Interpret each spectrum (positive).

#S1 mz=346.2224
60.080	35	C3H10N+
88.112	39	C5H14N+
99.080	28	C6H11O+
113.060	30	C6H9O2+
113.096	100	C7H13O+
156.948	31
Assignment: Tentative composition C17H32NO6+. The spectrum may be mixed. Retention 58 s. Energy setting: 30.

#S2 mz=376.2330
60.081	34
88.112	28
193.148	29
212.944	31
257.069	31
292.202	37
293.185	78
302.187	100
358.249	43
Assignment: Tentative composition C18H34NO7+. This ion alone may not settle the call. The spectrum may be mixed. Retention 58 s. Energy setting: 30.

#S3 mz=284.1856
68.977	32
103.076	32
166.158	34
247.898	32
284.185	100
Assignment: Tentative composition C15H26NO4+. A better scan would help confirm this. The spectrum may be mixed. Retention 58 s. Energy setting: 30.

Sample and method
Source: Caenorhabditis elegans
Acquired on: Thermo Orbitrap ID-X Tribrid
Study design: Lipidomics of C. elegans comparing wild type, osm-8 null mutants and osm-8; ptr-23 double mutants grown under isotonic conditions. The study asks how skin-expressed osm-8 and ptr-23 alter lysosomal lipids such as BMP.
Sample: time: day 1 adult; genotype: wild type; method: positive mode lipidomics, C18; medium: NGM plates with OP50, 51 mM NaCl; material: whole worms (day 1 adults)
Title: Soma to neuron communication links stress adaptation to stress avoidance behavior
